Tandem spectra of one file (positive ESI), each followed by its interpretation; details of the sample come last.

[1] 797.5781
strong (>30%): 185.003 183.978
medium (5-30%): 186.055 [C11H8NO2+] 86.060 [C4H8NO+]
weak (<5%): 738.512 673.344 614.747 614.338 529.825 187.010 125.045 104.065 87.070 71.004
Assignment: A weak lead: PC 36:5, C44H78NO8P, [M+NH4]+. A better scan would help confirm this. Confidence 0.58. Elutes at 1408 s.

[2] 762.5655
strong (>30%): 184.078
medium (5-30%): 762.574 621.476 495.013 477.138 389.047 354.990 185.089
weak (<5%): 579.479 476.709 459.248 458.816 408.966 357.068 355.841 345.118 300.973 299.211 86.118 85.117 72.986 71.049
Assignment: Tentative composition C41H81NO9P+. Much of the strong signal is not assigned to this ion. Elutes at 1408 s.

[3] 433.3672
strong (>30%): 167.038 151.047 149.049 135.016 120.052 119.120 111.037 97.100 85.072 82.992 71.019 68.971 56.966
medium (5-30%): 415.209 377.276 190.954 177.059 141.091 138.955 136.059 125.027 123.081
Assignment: No formula scored well. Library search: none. Elutes at 1408 s.

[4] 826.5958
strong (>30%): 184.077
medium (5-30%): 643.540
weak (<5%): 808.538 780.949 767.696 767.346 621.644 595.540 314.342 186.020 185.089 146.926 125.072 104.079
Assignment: Composition C46H85NO9P+; not identified further. Elutes at 1409 s.

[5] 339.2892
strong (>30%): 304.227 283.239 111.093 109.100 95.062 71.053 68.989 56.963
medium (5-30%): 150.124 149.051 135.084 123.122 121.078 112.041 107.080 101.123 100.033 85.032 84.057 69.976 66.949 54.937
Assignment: Tentative composition C21H39O3+. Much of the strong signal is not assigned to this ion. Elutes at 1409 s.

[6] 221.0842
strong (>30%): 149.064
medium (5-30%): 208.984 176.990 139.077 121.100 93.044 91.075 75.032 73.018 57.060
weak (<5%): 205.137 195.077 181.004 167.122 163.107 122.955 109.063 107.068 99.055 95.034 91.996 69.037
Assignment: No formula scored well. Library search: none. Elutes at 1409 s.

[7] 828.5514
strong (>30%): 769.494 645.580 [C42H77O4+ loss of C4H3NNaO4P]
medium (5-30%): 623.582 184.060 [C8H10NO4+] 146.964 86.085
weak (<5%): 600.091 568.528 487.268 339.294 286.311 184.955 81.019
Assignment: A weak lead: PC 38:6, C46H80NO8P, [M+Na]+. A better scan would help confirm this. Confidence 0.62. Elutes at 1409 s.

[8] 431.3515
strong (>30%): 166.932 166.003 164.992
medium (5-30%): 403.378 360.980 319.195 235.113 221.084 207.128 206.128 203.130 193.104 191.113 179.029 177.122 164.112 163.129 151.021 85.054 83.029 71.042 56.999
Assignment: Tentative composition C28H47O3+. A better scan would help confirm this. Much of the strong signal is not assigned to this ion. Elutes at 1409 s.

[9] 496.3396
strong (>30%): 184.048 104.104
medium (5-30%): 479.316 185.082 [C12H11NO+•] 105.071
weak (<5%): 479.821 461.558 441.246 420.223 385.372 314.243 257.963 87.037 86.080 70.977 60.039 56.981
Assignment: Composition C24H51NO7P+; not identified further. A better scan would help confirm this. Confidence 0.97. Elutes at 1409 s.

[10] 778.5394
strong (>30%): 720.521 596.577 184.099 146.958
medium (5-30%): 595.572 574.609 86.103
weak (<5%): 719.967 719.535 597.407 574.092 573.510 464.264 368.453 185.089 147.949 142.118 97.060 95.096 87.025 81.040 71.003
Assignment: Tentative composition C44H77NO8P+. A better scan would help confirm this. Much of the strong signal is not assigned to this ion. Elutes at 1409 s.

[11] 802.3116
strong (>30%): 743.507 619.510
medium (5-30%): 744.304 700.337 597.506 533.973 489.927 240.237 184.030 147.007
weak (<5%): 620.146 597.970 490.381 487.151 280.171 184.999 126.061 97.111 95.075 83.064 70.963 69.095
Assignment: Tentative composition C41H48N5O10S+. Much of the strong signal is not assigned to this ion. Elutes at 1409 s.

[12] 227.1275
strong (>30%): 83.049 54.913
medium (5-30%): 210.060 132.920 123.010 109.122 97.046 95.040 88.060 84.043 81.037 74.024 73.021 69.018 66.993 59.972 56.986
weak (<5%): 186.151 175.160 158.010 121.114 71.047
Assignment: Composition C12H19O4+; not identified further. A better scan would help confirm this. Much of the strong signal is not assigned to this ion. Elutes at 1409 s.

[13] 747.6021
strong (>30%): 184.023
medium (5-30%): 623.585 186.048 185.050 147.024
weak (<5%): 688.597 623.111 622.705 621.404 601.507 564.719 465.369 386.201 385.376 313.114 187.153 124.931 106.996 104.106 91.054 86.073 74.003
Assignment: Tentative composition C41H84N2O7P+. A better scan would help confirm this. Elutes at 1409 s.

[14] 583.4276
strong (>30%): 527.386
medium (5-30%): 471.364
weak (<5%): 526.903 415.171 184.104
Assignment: Tentative composition C37H60O3P+. A better scan would help confirm this. Much of the strong signal is not assigned to this ion. Elutes at 1409 s.

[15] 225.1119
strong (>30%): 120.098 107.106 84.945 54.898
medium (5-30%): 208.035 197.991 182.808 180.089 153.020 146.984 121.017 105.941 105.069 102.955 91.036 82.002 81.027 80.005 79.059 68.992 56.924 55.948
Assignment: Composition C12H17O4+; not identified further. A better scan would help confirm this. Much of the strong signal is not assigned to this ion. Elutes at 1409 s.

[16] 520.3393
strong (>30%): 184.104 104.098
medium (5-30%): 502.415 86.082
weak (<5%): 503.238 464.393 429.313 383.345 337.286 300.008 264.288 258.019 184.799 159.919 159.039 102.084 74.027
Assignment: Tentative composition C26H51NO7P+. A better scan would help confirm this. Much of the strong signal is not assigned to this ion. Elutes at 1410 s.

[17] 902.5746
strong (>30%): 627.547 305.985 [C5H9NO12P+]
medium (5-30%): 635.531 246.909 183.972 [C2H2NO9+] 146.925 104.129 73.938
weak (<5%): 802.560 [C43H81NO10P+ loss of C4H4O3] 759.393 628.049 619.294 551.565 491.056 341.323 177.201 172.948 163.086 102.137 86.092 85.006 80.942
Assignment: Tentative composition C47H85NO13P+. This ion alone may not settle the call. Confidence 0.75. Elutes at 1411 s.

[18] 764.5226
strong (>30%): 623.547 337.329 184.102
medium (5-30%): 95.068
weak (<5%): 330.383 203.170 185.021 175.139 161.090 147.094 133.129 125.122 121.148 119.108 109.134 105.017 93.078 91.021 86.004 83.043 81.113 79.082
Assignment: Tentative composition C43H75NO8P+. Elutes at 1411 s.

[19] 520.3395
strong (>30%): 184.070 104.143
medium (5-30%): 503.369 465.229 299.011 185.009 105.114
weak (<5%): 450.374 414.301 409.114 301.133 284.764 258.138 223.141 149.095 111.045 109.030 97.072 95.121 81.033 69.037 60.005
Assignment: Tentative composition C26H51NO7P+. Elutes at 1412 s.

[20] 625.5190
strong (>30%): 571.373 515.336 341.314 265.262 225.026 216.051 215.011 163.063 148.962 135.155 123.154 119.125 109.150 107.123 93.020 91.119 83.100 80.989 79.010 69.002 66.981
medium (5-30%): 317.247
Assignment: Tentative composition C41H69O4+. A better scan would help confirm this. Much of the strong signal is not assigned to this ion. Elutes at 1412 s.

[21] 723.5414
strong (>30%): 183.989
medium (5-30%): 666.548 542.512 185.082 [C12H11NO+•]
weak (<5%): 520.472 146.908 125.121 104.121 86.059 [C4H8NO+]
Assignment: Probably SM 34:2;O2, C39H77N2O6P, as [M+Na]+. A better scan would help confirm this. Confidence 0.87. Elutes at 1412 s.

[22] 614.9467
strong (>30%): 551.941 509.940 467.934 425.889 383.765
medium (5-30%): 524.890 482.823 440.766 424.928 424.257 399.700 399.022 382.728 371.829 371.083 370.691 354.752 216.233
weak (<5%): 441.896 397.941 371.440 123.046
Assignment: Reads as inorganic or metal-containing ion. Confidence 0.65. Elutes at 1412 s.

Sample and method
Organism: Homo sapiens
MS platform: Orbitrap Eclipse
Preparation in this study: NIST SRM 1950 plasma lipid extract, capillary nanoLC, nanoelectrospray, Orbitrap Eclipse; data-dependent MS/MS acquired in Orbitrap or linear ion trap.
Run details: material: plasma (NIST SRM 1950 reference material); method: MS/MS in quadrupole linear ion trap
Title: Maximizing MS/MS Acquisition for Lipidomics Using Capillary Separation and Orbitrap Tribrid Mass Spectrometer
Tags: lipidomics, nanoLC, tribrid instrument
